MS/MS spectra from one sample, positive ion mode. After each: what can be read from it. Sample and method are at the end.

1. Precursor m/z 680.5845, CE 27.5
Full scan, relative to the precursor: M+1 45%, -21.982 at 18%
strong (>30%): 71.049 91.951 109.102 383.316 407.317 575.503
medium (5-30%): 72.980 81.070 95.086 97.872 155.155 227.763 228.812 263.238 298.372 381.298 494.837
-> Assigned ions: 407.317 C25H43O4+, 383.316 C23H43O4+. Tentative composition C41H78NO6+. It comes off at 15.8 min.

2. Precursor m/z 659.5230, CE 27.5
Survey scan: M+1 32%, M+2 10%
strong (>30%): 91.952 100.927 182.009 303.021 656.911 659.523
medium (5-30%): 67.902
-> Likely inorganic or metal-containing ion. It comes off at 15.9 min.

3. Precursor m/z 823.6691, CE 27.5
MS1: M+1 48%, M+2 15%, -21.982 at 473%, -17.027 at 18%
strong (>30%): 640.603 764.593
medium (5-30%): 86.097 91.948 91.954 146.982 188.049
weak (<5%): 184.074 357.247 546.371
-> Likely formula C46H93N2O6P ([M+Na]+, ion C46H93N2NaO6P+). Class: Sphingolipids. This scan alone may not settle the call. It comes off at 15.7 min.

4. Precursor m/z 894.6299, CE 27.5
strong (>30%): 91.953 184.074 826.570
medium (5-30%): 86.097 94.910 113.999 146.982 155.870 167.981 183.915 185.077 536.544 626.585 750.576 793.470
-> Losses from the precursor: C5H8 to 826.570. Fragments with one fitting formula: 86.097 C5H12N+. The spectrum may be mixed. It comes off at 15.2 min.

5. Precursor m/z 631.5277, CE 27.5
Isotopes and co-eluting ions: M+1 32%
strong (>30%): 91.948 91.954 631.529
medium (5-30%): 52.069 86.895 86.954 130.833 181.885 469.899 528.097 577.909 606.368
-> Likely inorganic or metal-containing ion. It comes off at 15.5 min.

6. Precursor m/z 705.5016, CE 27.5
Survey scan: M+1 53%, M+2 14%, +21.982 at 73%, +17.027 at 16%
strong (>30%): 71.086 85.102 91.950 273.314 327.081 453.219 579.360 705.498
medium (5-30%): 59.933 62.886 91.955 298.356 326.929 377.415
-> Tentative composition C45H70O4P+. It comes off at 15.7 min.
Ranked candidates for C45H69O4P [M+H]+: tris(2-nonylphenyl) phosphate, CCCCCCCCCc1ccccc1OP(=O)(Oc1ccccc1CCCCCCCCC)Oc1ccccc1CCCCCCCCC 29% | tris(4-nonylphenyl) phosphate, CCCCCCCCCc1ccc(OP(=O)(Oc2ccc(CCCCCCCCC)cc2)Oc2ccc(CCCCCCCCC)cc2)cc1 7% | (3-nonylphenyl) bis(4-nonylphenyl) phosphate, CCCCCCCCCc1ccc(OP(=O)(Oc2ccc(CCCCCCCCC)cc2)Oc2cccc(CCCCCCCCC)c2)cc1 4% | something else 60%

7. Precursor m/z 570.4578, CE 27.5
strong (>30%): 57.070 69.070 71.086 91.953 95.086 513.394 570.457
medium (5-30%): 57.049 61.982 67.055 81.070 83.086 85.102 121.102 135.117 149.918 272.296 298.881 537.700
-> Fragments with one fitting formula: 95.086 C7H11+, 83.086 C6H11+, 71.086 C5H11+, 69.070 C5H9+, 57.070 C4H9+. The spectrum may be mixed. It comes off at 15.4 min.

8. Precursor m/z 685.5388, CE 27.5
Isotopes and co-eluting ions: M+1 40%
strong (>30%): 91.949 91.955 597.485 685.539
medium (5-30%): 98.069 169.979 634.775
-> Tentative composition C41H74NaO6+. This ion alone may not settle the call. It comes off at 15.8 min.

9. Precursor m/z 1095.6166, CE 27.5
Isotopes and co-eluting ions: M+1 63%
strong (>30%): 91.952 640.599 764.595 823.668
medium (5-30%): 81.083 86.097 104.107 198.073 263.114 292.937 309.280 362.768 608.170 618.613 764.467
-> Fragments with one fitting formula: 104.107 C5H14NO+, 86.097 C5H12N+. Commonly read as 86.097 (leucine or isoleucine immonium), though other structures fit. It comes off at 16.0 min.

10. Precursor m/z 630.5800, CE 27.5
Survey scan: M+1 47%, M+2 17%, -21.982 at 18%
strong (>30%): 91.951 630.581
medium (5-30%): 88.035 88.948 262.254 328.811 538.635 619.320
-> Likely inorganic or metal-containing ion. It comes off at 16.0 min.

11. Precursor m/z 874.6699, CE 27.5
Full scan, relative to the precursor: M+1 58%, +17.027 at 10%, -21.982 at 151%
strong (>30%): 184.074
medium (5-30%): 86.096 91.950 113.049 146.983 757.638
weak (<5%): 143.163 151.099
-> Main product ions: 184.074 C5H15NO4P+, 86.096 C5H12N+. Likely the lipid PC O-44:7 (C52H92NO7P, [M+H]+). It comes off at 15.7 min.

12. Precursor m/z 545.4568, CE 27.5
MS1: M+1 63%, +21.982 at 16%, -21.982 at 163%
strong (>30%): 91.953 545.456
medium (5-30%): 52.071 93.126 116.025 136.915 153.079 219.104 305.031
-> Tentative composition C33H62NaO4+. This ion alone may not settle the call. It comes off at 15.5 min.

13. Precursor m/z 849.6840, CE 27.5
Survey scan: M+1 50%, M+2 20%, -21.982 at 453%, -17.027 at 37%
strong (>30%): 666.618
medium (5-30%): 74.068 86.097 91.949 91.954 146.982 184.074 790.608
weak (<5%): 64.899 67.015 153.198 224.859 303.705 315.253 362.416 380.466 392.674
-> [M+Na]+ of SM 43:2;O2, C48H95N2O6P. This scan alone may not settle the call. It comes off at 15.7 min.

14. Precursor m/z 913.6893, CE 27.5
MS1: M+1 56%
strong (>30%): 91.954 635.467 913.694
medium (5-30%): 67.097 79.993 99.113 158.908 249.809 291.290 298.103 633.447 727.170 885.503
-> Tentative composition C57H94NaO7+. This scan alone may not settle the call. It comes off at 15.3 min.

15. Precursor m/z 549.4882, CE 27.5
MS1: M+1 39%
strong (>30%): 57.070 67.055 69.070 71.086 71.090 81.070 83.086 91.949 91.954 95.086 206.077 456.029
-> Tentative composition C35H65O4+. This spectrum alone may not be enough to confirm it. It comes off at 15.6 min.

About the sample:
Organism or sample type: Mus musculus
Mass spectrometer: Thermo Q Exactive Orbitrap
Treatment: dimethyl fumarate
Medium: control diet
Material: blood plasma
This injection: sample source: Plasma; chromatography: Reversed phase; Thermo Acclaim C30 (150 x 2.1mm,3um); diet: ctrl
Data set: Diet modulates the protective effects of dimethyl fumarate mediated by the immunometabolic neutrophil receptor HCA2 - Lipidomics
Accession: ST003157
